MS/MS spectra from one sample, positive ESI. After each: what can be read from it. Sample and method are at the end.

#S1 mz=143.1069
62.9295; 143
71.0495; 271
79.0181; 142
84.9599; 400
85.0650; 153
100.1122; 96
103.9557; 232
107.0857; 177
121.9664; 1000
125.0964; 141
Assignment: The ion is C8H15O2+. Some main peaks are unassigned, so the spectrum may be mixed. It comes off at 232 s.

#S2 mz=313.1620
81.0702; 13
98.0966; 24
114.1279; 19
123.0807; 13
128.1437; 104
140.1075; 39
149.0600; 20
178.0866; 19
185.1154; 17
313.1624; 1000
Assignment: The ion is C14H26NaO6+. Another ion of the same compound would help confirm this. It comes off at 234 s.

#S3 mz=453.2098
81.0701; 119 C6H9+
97.1014; 97 C7H13+
125.0965; 124 C8H13O+
157.0611; 134
159.1169; 81 C12H15+
175.1194; 87
209.0788; 770 C9H14NaO4+
265.1046; 225 C12H18NaO5+
267.1206; 85 C12H20NaO5+
453.2103; 1000 C21H34NaO9+ precursor
Assignment: Best ion formula, uncertain: C21H34NaO9+. This scan alone may not settle the call. It comes off at 230 s.

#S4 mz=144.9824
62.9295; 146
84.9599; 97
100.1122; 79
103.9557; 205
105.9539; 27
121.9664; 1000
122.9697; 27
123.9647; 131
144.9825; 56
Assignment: Likely inorganic or metal-containing ion. It comes off at 230 s.

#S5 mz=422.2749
83.0858; 321 C6H11+
97.1013; 820 C7H13+
107.0857; 402 C8H11+
125.0964; 1000 C8H13O+
189.1124; 710 C9H17O4+
217.1435; 917 C11H21O4+
227.1280; 677 C12H19O4+
245.1384; 750 C12H21O5+
371.2585; 360
387.2367; 824
Assignment: Best ion formula, uncertain: C20H40NO8+. It comes off at 232 s.

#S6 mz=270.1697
59.0496; 359 C3H7O+
72.0811; 94 C4H10N+
95.0856; 162 C7H11+
105.0338; 254 C7H5O+
117.0913; 108 C6H13O2+
119.0859; 92 C9H11+
137.0966; 144 C9H13O+
155.1070; 320 C9H15O2+
163.0755; 1000
164.0792; 103
Assignment: Best ion formula, uncertain: C14H24NO4+. The call may need more than this one scan. It comes off at 234 s.

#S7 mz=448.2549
81.0700; 324 C6H9+
107.0856; 272 C8H11+
123.0807; 832 C8H11O+
125.0964; 517 C8H13O+
141.0914; 300 C8H13O2+
189.1125; 606 C9H17O4+
227.1281; 1000 C12H19O4+
243.1229; 515 C12H19O5+
245.1384; 789 C12H21O5+
413.2173; 672 C21H33O8+ (H2O + NH3 lost)
Assignment: Best ion formula, uncertain: C21H38NO9+. It comes off at 231 s.

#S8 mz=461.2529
59.0497; 170 C3H7O+
81.0701; 135 C6H9+
95.0492; 1000 C6H7O+
99.0442; 196 C5H7O2+
133.1016; 141 C10H13+
167.1072; 133 C10H15O2+
168.1021; 123
180.1022; 523
305.1857; 151
461.2500; 248 C24H38NaO7+ precursor
Assignment: Best ion formula, uncertain: C24H38NaO7+. This scan alone may not settle the call. It comes off at 234 s.
Structure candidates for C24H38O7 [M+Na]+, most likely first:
CCC(C)C(=O)OC1CC(OC)C=C2C=CC(C)C(CCC(O)CC(O)CC(=O)O)C21 (10%)
CCC(C)C(=O)OC1CC(CO)C=C2C=CC(C)C(CCC(O)CC(O)CC(=O)O)C21 (8%)
CCC(C)C(=O)OC1CC(O)C=C2C=CC(C)C(CCC(O)CC(O)CC(=O)O)C21C (6%)
CCC(C)C(=O)OC1CC(C)C(O)C2=CC(O)C(C)C(CCC3CC(O)CC(=O)O3)C21 (5%)
CCC(C)C(=O)OC1CC(O)C=C2C=CC(C)C(CCC(CC(O)CC(=O)O)OC)C21 (4%)
none of these (67%)

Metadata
Sample origin: Homo sapiens
Instrument: Q Exactive
Study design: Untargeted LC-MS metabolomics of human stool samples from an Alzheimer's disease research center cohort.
Sample: material: stool
Study: U19 Stanford ADRC Samples
